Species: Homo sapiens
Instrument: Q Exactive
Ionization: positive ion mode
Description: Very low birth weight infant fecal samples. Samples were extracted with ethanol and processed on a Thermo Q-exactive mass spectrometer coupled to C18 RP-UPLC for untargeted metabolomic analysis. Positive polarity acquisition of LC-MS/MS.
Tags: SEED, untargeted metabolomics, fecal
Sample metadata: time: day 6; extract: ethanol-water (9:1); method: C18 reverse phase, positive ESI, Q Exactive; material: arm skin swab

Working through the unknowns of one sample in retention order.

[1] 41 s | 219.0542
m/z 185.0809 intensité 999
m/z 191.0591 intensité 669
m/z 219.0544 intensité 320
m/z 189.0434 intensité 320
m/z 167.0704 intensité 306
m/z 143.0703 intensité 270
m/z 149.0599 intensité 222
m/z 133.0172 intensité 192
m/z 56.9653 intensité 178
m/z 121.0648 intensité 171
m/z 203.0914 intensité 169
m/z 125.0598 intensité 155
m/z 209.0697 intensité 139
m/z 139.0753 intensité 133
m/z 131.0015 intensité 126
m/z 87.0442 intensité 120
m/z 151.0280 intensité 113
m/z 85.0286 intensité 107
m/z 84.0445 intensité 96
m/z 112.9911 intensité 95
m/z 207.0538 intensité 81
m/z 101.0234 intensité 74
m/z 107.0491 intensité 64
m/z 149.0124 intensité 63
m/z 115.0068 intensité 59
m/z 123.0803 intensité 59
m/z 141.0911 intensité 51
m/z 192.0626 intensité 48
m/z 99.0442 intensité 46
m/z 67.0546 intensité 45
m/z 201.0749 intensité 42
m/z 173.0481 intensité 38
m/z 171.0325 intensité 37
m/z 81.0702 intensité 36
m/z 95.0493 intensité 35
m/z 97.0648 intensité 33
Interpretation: Likely calcium adduct ion: CaC7H15O5+. A better scan would help confirm this.

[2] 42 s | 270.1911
m/z 175.0966 intensité 999 (C8H15O4+ (loss of C3H13NO2))
m/z 87.0443 intensité 383 (C4H7O2+ (loss of C7H21NO4))
m/z 201.0429 intensité 185
m/z 183.9681 intensité 162
m/z 229.0381 intensité 144
m/z 201.9799 intensité 122
m/z 84.0445 intensité 113
m/z 219.0547 intensité 113
m/z 239.0893 intensité 111
m/z 167.0700 intensité 110
m/z 176.0998 intensité 95
m/z 247.0494 intensité 88
m/z 193.1074 intensité 88 (C8H17O5+ (loss of C3H11NO))
m/z 59.0497 intensité 85 (C3H7O+)
m/z 125.0598 intensité 72 (C7H9O2+ (loss of C4H19NO4))
m/z 153.0547 intensité 68
m/z 84.9601 intensité 63
m/z 253.1064 intensité 39
m/z 131.0704 intensité 38
m/z 200.0129 intensité 38
m/z 155.9747 intensité 36
m/z 81.0701 intensité 35
m/z 95.0855 intensité 34
m/z 230.0226 intensité 32
m/z 139.9795 intensité 32
m/z 69.0338 intensité 32
m/z 109.0646 intensité 32
m/z 169.0495 intensité 32
m/z 99.0439 intensité 31
m/z 55.9350 intensité 31
m/z 83.0493 intensité 29
m/z 56.9655 intensité 28
m/z 85.0284 intensité 27
m/z 155.9868 intensité 25
m/z 97.0650 intensité 25
m/z 123.0805 intensité 24
Interpretation: Best ion formula, uncertain: C11H28NO6+. This ion alone may not settle the call.

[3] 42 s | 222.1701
m/z 141.0911 intensité 999 (C8H13O2+ (loss of C2H11NO2))
m/z 186.0842 intensité 372
m/z 203.0662 intensité 260
m/z 97.0649 intensité 241 (C6H9O+ (loss of C4H15NO3))
m/z 73.0288 intensité 219 (C3H5O2+ (loss of C7H19NO2))
m/z 159.1020 intensité 179 (C8H15O3+ (loss of C2H9NO))
m/z 90.9766 intensité 174
m/z 168.0734 intensité 168
m/z 123.0808 intensité 166
m/z 107.0854 intensité 127 (C8H11+ (loss of C2H13NO4))
m/z 158.0130 intensité 114
m/z 177.1124 intensité 112 (C8H17O4+ (loss of C2H7N))
m/z 149.0235 intensité 112
m/z 81.0699 intensité 110 (C6H9+ (loss of C4H15NO4))
m/z 99.0441 intensité 108 (C5H7O2+ (loss of C5H17NO2))
m/z 142.0948 intensité 99
m/z 137.0600 intensité 99
m/z 205.1220 intensité 98
m/z 89.0598 intensité 97 (C4H9O2+ (loss of C6H15NO2))
m/z 135.0804 intensité 97
m/z 109.0649 intensité 97 (C7H9O+ (loss of C3H15NO3))
m/z 95.0855 intensité 92 (C7H11+ (loss of C3H13NO4))
m/z 58.0657 intensité 91
m/z 169.0861 intensité 89
m/z 165.0912 intensité 89
m/z 119.0490 intensité 89
m/z 147.0807 intensité 87
m/z 105.0699 intensité 86 (C8H9+ (loss of C2H15NO4))
m/z 176.1068 intensité 86
m/z 83.0494 intensité 84 (C5H7O+ (loss of C5H17NO3))
m/z 62.9821 intensité 79
m/z 199.9962 intensité 78
m/z 95.0492 intensité 53 (C6H7O+ (loss of C4H17NO3))
m/z 185.0813 intensité 50
m/z 150.0632 intensité 47
m/z 126.0633 intensité 47
Interpretation: Likely formula C10H20O4 ([M+NH4]+, ion C10H24NO4+).

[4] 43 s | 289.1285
m/z 289.1287 intensité 999 (C14H17N4O3+ precursor)
m/z 230.0813 intensité 481 (C13H12NO3+ (loss of CH5N3))
m/z 90.9766 intensité 321
m/z 127.0753 intensité 160 (C7H11O2+ (loss of C7H6N4O))
m/z 84.0445 intensité 159 (C4H6NO+)
m/z 221.0765 intensité 93
m/z 135.0443 intensité 93 (C8H7O2+ (loss of C6H10N4O))
m/z 203.0655 intensité 80
m/z 60.0562 intensité 69
m/z 130.0864 intensité 69 (C6H12NO2+ (loss of C8H5N3O))
m/z 99.0442 intensité 65 (C5H7O2+ (loss of C9H10N4O))
m/z 57.0704 intensité 64 (C4H9+)
m/z 84.9600 intensité 62
m/z 235.0947 intensité 61 (C11H13N3O3+•)
m/z 248.9005 intensité 59
m/z 149.0595 intensité 54 (C9H9O2+ (loss of C5H8N4O))
m/z 176.1178 intensité 53 (C10H14N3+ (loss of C4H3NO3))
m/z 271.1141 intensité 52
m/z 111.0445 intensité 51 (C6H7O2+ (loss of C8H10N4O))
m/z 171.1135 intensité 50
m/z 70.0654 intensité 50 (C4H8N+)
m/z 97.0645 intensité 48 (C6H9O+ (loss of C8H8N4O2))
m/z 231.0840 intensité 48
m/z 237.1122 intensité 47
m/z 253.1070 intensité 46 (C14H13N4O+ (loss of 2 H2O))
m/z 255.0874 intensité 46 (C13H11N4O2+ (loss of CH6O))
m/z 85.0643 intensité 44 (C5H9O+)
m/z 123.0800 intensité 44
m/z 282.0107 intensité 43
m/z 220.9343 intensité 43
m/z 95.0490 intensité 43 (C6H7O+ (loss of C8H10N4O2))
m/z 79.0544 intensité 42 (C6H7+)
m/z 107.0857 intensité 42 (C8H11+ (loss of C6H6N4O3))
m/z 247.0505 intensité 39
m/z 109.0287 intensité 37 (C6H5O2+ (loss of C8H12N4O))
m/z 71.0863 intensité 37 (C5H11+)
Interpretation: Likely formula C14H16N4O3 ([M+H]+, ion C14H17N4O3+). A better scan would help confirm this.
Structure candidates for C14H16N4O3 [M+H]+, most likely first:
  Piromidic acid, CCn1cc(C(=O)O)c(=O)c2cnc(N3CCCC3)nc21 0.25
  none of these 0.75

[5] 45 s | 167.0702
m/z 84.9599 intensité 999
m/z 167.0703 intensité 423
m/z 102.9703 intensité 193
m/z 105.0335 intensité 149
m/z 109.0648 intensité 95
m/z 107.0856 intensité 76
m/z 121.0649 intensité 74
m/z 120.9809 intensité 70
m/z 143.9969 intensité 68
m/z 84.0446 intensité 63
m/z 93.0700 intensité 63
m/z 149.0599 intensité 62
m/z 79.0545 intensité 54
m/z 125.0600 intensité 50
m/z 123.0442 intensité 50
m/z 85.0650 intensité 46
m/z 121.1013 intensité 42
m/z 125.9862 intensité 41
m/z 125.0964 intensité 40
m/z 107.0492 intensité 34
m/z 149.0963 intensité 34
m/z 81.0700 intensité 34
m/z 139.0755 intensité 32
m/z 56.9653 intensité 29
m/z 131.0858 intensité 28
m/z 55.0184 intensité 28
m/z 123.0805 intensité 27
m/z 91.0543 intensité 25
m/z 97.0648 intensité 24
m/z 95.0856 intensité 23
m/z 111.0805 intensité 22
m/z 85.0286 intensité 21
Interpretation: The ion is C9H11O3+. Much of the strong signal is not assigned to this ion.

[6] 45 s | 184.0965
m/z 113.9637 intensité 999
m/z 98.0601 intensité 960 (C5H8NO+ (loss of C4H6O2))
m/z 121.0648 intensité 719 (C8H9O+ (loss of CH5NO2))
m/z 166.0862 intensité 688 (C9H12NO2+ (loss of H2O))
m/z 125.0597 intensité 564 (C7H9O2+ (loss of C2H5NO))
m/z 84.9598 intensité 513
m/z 109.0648 intensité 491 (C7H9O+ (loss of C2H5NO2))
m/z 139.0753 intensité 435 (C8H11O2+ (loss of CH3NO))
m/z 87.0441 intensité 404 (C4H7O2+ (loss of C5H7NO))
m/z 149.0598 intensité 401 (C9H9O2+ (loss of H2O + NH3))
m/z 131.9742 intensité 398
m/z 85.0286 intensité 383 (C4H5O2+ (loss of C5H9NO))
m/z 95.0492 intensité 373 (C6H7O+ (loss of C3H7NO2))
m/z 138.0913 intensité 369 (C8H12NO+ (loss of CH2O2))
m/z 184.0966 intensité 359 (C9H14NO3+ precursor)
m/z 97.0648 intensité 358 (C6H9O+ (loss of C3H5NO2))
m/z 93.0699 intensité 354 (C7H9+ (loss of C2H5NO3))
m/z 95.0855 intensité 262 (C7H11+ (loss of C2H3NO3))
m/z 167.0703 intensité 253 (C9H11O3+ (loss of NH3))
m/z 167.1065 intensité 248
m/z 55.0184 intensité 240 (C3H3O+ (loss of C6H11NO2))
m/z 123.0804 intensité 240
m/z 99.0441 intensité 237 (C5H7O2+ (loss of C4H7NO))
m/z 79.0544 intensité 237 (C6H7+ (loss of C3H7NO3))
m/z 117.9798 intensité 237
m/z 85.0649 intensité 236 (C5H9O+ (loss of C4H5NO2))
m/z 113.0961 intensité 235 (C7H13O+ (loss of C2HNO2))
m/z 141.9586 intensité 220
m/z 107.0492 intensité 216 (C7H7O+ (loss of C2H7NO2))
m/z 141.0547 intensité 211 (C7H9O3+ (loss of C2H5N))
m/z 107.0855 intensité 207 (C8H11+ (loss of CH3NO3))
m/z 159.9693 intensité 202
m/z 81.0701 intensité 199 (C6H9+ (loss of C3H5NO3))
m/z 125.0961 intensité 186
m/z 153.0547 intensité 167 (C8H9O3+ (loss of CH5N))
m/z 111.0804 intensité 166 (C7H11O+ (loss of C2H3NO2))
Interpretation: The ion is C9H14NO3+.

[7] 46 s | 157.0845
m/z 97.0648 intensité 999 (C6H9O+ (loss of C2H4O2))
m/z 157.0847 intensité 258 (C8H13O3+ precursor)
m/z 139.0754 intensité 199 (C8H11O2+ (loss of H2O))
m/z 111.0805 intensité 181 (C7H11O+ (loss of CH2O2))
m/z 125.0025 intensité 180
m/z 106.9920 intensité 103
m/z 98.0681 intensité 73
m/z 55.0183 intensité 61 (C3H3O+ (loss of C5H10O2))
m/z 97.0077 intensité 58
m/z 97.0285 intensité 49 (C5H5O2+ (loss of C3H8O))
m/z 87.0442 intensité 44 (C4H7O2+ (loss of C4H6O))
m/z 93.0700 intensité 39
m/z 56.9653 intensité 33
m/z 69.0702 intensité 30
m/z 115.9641 intensité 25
m/z 125.0229 intensité 25
m/z 69.0338 intensité 22
Interpretation: Best ion formula, uncertain: C8H13O3+. A better scan would help confirm this.
Structure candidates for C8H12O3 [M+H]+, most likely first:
  6-(2-oxopropyl)oxan-2-one, CC(=O)CC1CCCC(=O)O1 0.08
  5-butanoyloxolan-2-one, CCCC(=O)C1CCC(=O)O1 0.04
  none of these 0.88

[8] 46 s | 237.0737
m/z 237.0737 intensité 999 (C10H14NaO5+ precursor)
m/z 87.0442 intensité 452 (C4H7O2+ (loss of C6H7NaO3))
m/z 155.1067 intensité 355
m/z 213.9224 intensité 243
m/z 189.0425 intensité 211
m/z 139.0754 intensité 184 (C8H11O2+ (loss of C2H3NaO3))
m/z 215.0587 intensité 158
m/z 99.0442 intensité 120 (C5H7O2+ (loss of C5H7NaO3))
m/z 97.0649 intensité 116 (C6H9O+ (loss of C4H5NaO4))
m/z 95.0488 intensité 99 (C6H7O+ (loss of C4H7NaO4))
m/z 95.0857 intensité 63 (C7H11+ (loss of C3H3NaO5))
m/z 163.0755 intensité 60 (C10H11O2+ (loss of H3NaO3))
m/z 109.0648 intensité 60 (C7H9O+ (loss of C3H5NaO4))
m/z 81.0700 intensité 58 (C6H9+ (loss of C4H5NaO5))
m/z 71.0496 intensité 55 (C4H7O+ (loss of C6H7NaO4))
m/z 90.9765 intensité 53
m/z 207.0546 intensité 49
m/z 73.0286 intensité 48 (C3H5O2+ (loss of C7H9NaO3))
m/z 93.0698 intensité 47 (C7H9+ (loss of C3H5NaO5))
m/z 219.1013 intensité 46
m/z 177.0915 intensité 46
m/z 171.0332 intensité 46
m/z 109.1012 intensité 41 (C8H13+ (loss of C2HNaO5))
m/z 152.1072 intensité 40
m/z 156.1100 intensité 40
m/z 111.0443 intensité 39 (C6H7O2+ (loss of C4H7NaO3))
m/z 105.0337 intensité 39 (C7H5O+ (loss of C3H9NaO4))
m/z 201.9222 intensité 39
m/z 55.9350 intensité 38
m/z 157.0861 intensité 38 (C8H13O3+ (loss of C2HNaO2))
m/z 177.0542 intensité 37 (C10H9O3+ (loss of H5NaO2))
m/z 141.0545 intensité 36 (C7H9O3+ (loss of C3H5NaO2))
m/z 231.9339 intensité 35
m/z 203.9381 intensité 33
m/z 111.0805 intensité 33 (C7H11O+ (loss of C3H3NaO4))
m/z 167.0695 intensité 33 (C9H11O3+ (loss of CH3NaO2))
Interpretation: Likely formula C10H14O5 ([M+Na]+, ion C10H14NaO5+). A better scan would help confirm this.

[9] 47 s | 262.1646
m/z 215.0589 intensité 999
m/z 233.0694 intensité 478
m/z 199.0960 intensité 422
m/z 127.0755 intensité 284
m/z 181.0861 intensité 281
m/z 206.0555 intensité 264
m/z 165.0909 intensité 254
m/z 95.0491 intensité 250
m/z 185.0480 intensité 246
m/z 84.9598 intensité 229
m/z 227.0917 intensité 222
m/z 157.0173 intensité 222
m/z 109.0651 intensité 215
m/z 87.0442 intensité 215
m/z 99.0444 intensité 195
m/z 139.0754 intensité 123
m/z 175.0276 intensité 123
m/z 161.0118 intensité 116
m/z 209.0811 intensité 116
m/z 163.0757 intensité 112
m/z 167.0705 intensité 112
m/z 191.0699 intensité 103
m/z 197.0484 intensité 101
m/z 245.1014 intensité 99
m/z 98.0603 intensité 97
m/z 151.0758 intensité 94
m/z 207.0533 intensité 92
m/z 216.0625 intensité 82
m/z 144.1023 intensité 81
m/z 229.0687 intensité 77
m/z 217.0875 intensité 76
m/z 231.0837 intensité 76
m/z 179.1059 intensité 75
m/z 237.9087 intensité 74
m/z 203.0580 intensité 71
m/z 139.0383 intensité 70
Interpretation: The ion is C12H24NO5+. A better scan would help confirm this.

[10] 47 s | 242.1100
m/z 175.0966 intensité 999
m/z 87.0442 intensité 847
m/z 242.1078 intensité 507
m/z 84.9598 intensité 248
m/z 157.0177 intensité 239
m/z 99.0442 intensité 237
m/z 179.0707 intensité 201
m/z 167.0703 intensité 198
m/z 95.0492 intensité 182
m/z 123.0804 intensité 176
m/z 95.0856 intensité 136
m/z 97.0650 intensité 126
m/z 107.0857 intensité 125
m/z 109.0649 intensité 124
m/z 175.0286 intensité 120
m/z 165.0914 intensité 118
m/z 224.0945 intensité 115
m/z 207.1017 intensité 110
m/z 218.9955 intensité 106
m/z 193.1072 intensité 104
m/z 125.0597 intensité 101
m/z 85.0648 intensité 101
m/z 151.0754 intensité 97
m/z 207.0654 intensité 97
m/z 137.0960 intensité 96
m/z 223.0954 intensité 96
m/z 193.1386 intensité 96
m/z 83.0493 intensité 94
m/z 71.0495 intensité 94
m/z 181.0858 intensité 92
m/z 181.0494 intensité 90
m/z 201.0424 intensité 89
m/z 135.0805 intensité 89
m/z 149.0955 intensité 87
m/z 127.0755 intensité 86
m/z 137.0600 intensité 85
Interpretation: Fragments with one fitting formula: 87.0442 C4H7O2+. Formula: undetermined. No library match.

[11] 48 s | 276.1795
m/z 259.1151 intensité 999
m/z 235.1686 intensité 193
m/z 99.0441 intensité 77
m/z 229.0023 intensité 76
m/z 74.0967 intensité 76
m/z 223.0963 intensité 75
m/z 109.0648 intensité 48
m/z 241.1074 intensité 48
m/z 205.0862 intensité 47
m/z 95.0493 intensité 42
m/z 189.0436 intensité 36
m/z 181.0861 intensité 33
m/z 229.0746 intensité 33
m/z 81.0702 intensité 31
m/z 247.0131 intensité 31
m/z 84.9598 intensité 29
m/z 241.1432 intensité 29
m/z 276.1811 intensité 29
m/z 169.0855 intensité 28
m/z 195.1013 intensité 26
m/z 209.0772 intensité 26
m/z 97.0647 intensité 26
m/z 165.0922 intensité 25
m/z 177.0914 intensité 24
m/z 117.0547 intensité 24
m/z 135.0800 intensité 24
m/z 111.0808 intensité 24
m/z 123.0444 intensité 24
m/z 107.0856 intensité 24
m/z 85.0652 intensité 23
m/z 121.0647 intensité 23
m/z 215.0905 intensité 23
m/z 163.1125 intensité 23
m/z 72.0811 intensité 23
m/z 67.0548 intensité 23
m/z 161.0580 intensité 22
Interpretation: Best ion formula, uncertain: C13H26NO5+. This ion alone may not settle the call. Much of the strong signal is not assigned to this ion.

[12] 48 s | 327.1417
m/z 327.1417 intensité 999 (C14H24NaO7+ precursor)
m/z 89.0598 intensité 419 (C4H9O2+)
m/z 133.0858 intensité 257 (C6H13O3+ (loss of C8H11NaO4))
m/z 309.1306 intensité 77 (C14H22NaO6+ (loss of H2O))
m/z 187.0290 intensité 51
m/z 87.0443 intensité 48 (C4H7O2+)
m/z 307.9687 intensité 45
m/z 267.7238 intensité 44
m/z 98.9842 intensité 41
m/z 123.0801 intensité 40
m/z 253.1035 intensité 39 (C11H18NaO5+ (loss of C3H6O2))
m/z 209.0006 intensité 37
m/z 137.0240 intensité 36 (C7H5O3+ (loss of C7H19NaO4))
Interpretation: Best ion formula, uncertain: C14H24NaO7+. This spectrum alone may not be enough to confirm it.

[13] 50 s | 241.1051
m/z 241.1050 intensité 999 (C10H18NaO5+ precursor)
m/z 175.0968 intensité 121 (C8H15O4+ (loss of C2H3NaO))
m/z 87.0442 intensité 107 (C4H7O2+ (loss of C6H11NaO3))
m/z 167.0703 intensité 62 (C9H11O3+ (loss of CH7NaO2))
m/z 99.0441 intensité 53 (C5H7O2+ (loss of C5H11NaO3))
m/z 223.0950 intensité 50 (C10H16NaO4+ (loss of H2O))
m/z 156.9953 intensité 36
m/z 95.0491 intensité 31 (C6H7O+ (loss of C4H11NaO4))
m/z 109.0649 intensité 31 (C7H9O+ (loss of C3H9NaO4))
m/z 89.0599 intensité 27 (C4H9O2+ (loss of C6H9NaO3))
m/z 198.0212 intensité 25
m/z 218.9958 intensité 24
m/z 175.0059 intensité 24
m/z 181.0863 intensité 24 (C10H13O3+ (loss of H5NaO2))
m/z 224.0935 intensité 23
m/z 151.0391 intensité 22
m/z 200.0921 intensité 22
m/z 181.0499 intensité 22
m/z 135.0807 intensité 20 (C9H11O+ (loss of CH7NaO4))
m/z 137.0597 intensité 20 (C8H9O2+ (loss of C2H9NaO3))
m/z 139.0753 intensité 20 (C8H11O2+ (loss of C2H7NaO3))
m/z 223.1329 intensité 20
m/z 59.0497 intensité 19 (C3H7O+ (loss of C7H11NaO4))
m/z 195.1227 intensité 18
m/z 107.0859 intensité 12 (C8H11+ (loss of C2H7NaO5))
m/z 93.0700 intensité 12 (C7H9+ (loss of C3H9NaO5))
m/z 83.0493 intensité 12 (C5H7O+ (loss of C5H11NaO4))
m/z 205.1231 intensité 12
m/z 123.0808 intensité 11
m/z 105.0336 intensité 11 (C7H5O+ (loss of C3H13NaO4))
m/z 106.0371 intensité 11
m/z 163.0755 intensité 11 (C10H11O2+ (loss of H7NaO3))
m/z 207.0668 intensité 11
m/z 97.0650 intensité 11 (C6H9O+ (loss of C4H9NaO4))
m/z 84.9599 intensité 11
m/z 164.0795 intensité 11
Interpretation: Likely formula C10H18O5 ([M+Na]+, ion C10H18NaO5+). A better scan would help confirm this.

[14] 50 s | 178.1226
m/z 178.1228 intensité 999 (C11H16NO+ precursor)
m/z 119.0492 intensité 437 (C8H7O+ (loss of C3H9N))
m/z 97.0649 intensité 319 (C6H9O+ (loss of C5H7N))
m/z 141.0911 intensité 225
m/z 128.9509 intensité 211
m/z 58.0656 intensité 179 (C3H8N+ (loss of C8H8O))
m/z 146.9615 intensité 140
m/z 105.0337 intensité 139 (C7H5O+ (loss of C4H11N))
m/z 91.0543 intensité 125 (C7H7+ (loss of C4H9NO))
m/z 135.9454 intensité 103
m/z 73.0288 intensité 79
m/z 123.0804 intensité 73
m/z 153.9560 intensité 64
m/z 55.9349 intensité 64
m/z 147.0437 intensité 55
m/z 81.0700 intensité 50 (C6H9+ (loss of C5H7NO))
m/z 95.0858 intensité 48 (C7H11+ (loss of C4H5NO))
m/z 161.0599 intensité 45
m/z 125.9612 intensité 45
m/z 136.0757 intensité 40 (C8H10NO+ (loss of C3H6))
m/z 88.9685 intensité 40
m/z 137.0600 intensité 39
m/z 131.0359 intensité 38
m/z 142.0949 intensité 38
m/z 56.9654 intensité 36
m/z 95.0492 intensité 35 (C6H7O+ (loss of C5H9N))
m/z 120.0525 intensité 35
m/z 149.0123 intensité 35
m/z 98.0683 intensité 34
m/z 55.0184 intensité 33 (C3H3O+ (loss of C8H13N))
m/z 133.1011 intensité 33 (C10H13+ (loss of CH3NO))
m/z 158.9614 intensité 32
m/z 105.0699 intensité 32 (C8H9+ (loss of C3H7NO))
m/z 133.0651 intensité 31 (C9H9O+ (loss of C2H7N))
m/z 143.0705 intensité 31
m/z 113.0960 intensité 31 (C7H13O+ (loss of C4H3N))
Interpretation: [M]+ of C11H16NO; best candidate, uncertain: trimethyl(phenacyl)azanium, C[N+](C)(C)CC(=O)c1ccccc1.
Structure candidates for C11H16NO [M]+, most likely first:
  trimethyl(phenacyl)azanium, C[N+](C)(C)CC(=O)c1ccccc1 0.65
  none of these 0.35

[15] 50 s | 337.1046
m/z 337.1041 intensité 999 (C18H18NaO5+ precursor)
m/z 206.0927 intensité 57
m/z 328.7533 intensité 16
m/z 99.0440 intensité 15 (C5H7O2+)
m/z 80.9929 intensité 13
m/z 66.0727 intensité 12
Interpretation: Best ion formula, uncertain: C18H18NaO5+. A better scan would help confirm this.
